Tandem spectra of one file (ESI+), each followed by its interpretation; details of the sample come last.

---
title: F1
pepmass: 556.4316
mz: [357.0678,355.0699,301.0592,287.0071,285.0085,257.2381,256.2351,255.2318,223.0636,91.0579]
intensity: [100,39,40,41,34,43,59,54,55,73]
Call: No formula scored well. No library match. tR 11.1 min.

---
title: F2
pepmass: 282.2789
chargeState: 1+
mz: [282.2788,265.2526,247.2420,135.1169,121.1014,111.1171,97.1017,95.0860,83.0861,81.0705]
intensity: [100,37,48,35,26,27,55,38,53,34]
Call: Tentatively the lipid FA 18:1 amide (C18H35NO, [M+H]+). Estimated probability 0.52. tR 11.1 min.
Fragment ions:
81.0705: C6H9+
83.0861: C6H11+
95.0860: C7H11+
97.1017: C7H13+
111.1171: C8H15+
135.1169: C10H15+
247.2420: C18H31+
265.2526: C18H33O+
282.2788: C18H36NO+ precursor

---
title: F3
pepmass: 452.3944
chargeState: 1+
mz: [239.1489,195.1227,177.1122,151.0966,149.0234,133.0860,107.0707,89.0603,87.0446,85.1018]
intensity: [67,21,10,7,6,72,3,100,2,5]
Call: Likely CCCCCCCCCCCCCCOCCOCCOCCOCCOCCO or a close isomer (C24H50O6, [M+NH4]+). Estimated probability 0.74. tR 11.2 min.
Fragment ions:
85.1018: C6H13+
151.0966: C6H15O4+
195.1227: C8H19O5+
239.1489: C10H23O6+
Possible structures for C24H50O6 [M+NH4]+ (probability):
CCCCCCCCCCCCCCOCCOCCOCCOCCOCCO 0.74
something else 0.26

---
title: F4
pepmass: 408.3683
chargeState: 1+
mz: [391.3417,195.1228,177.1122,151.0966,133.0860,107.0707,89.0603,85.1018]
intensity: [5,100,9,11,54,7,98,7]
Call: [M+NH4]+ of C22H46O5; a weak lead is 2-[2-[2-(2-tetradecoxyethoxy)ethoxy]ethoxy]ethanol, CCCCCCCCCCCCCCOCCOCCOCCOCCO or something close to it. Class: Organooxygen compounds. Estimated probability 0.64. tR 11.2 min.
Fragment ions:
85.1018: C6H13+
107.0707: C4H11O3+
151.0966: C6H15O4+
195.1228: C8H19O5+
391.3417: C22H47O5+
Possible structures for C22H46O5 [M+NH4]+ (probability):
2-[2-[2-(2-tetradecoxyethoxy)ethoxy]ethoxy]ethanol, CCCCCCCCCCCCCCOCCOCCOCCOCCO 0.64
something else 0.36

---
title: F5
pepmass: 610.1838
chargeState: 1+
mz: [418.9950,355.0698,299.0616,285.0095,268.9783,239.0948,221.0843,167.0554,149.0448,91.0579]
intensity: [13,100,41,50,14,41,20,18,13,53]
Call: Reads as siloxane background ion. Estimated probability 0.95. tR 11.1 min.

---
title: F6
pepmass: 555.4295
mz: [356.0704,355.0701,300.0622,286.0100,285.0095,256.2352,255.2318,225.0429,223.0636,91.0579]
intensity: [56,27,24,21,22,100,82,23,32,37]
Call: No formula scored well. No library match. tR 11.2 min.

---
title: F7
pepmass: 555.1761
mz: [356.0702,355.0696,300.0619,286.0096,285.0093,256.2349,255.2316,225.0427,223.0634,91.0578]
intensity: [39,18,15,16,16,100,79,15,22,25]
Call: No formula scored well. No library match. tR 11.1 min.

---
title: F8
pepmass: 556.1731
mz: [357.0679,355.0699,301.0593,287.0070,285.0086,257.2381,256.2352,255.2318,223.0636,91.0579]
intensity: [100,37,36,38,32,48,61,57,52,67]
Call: No formula scored well. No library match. tR 11.1 min.

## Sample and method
Source given for the study: environmental samples
Mass spectrometer: Q Exactive
Preparation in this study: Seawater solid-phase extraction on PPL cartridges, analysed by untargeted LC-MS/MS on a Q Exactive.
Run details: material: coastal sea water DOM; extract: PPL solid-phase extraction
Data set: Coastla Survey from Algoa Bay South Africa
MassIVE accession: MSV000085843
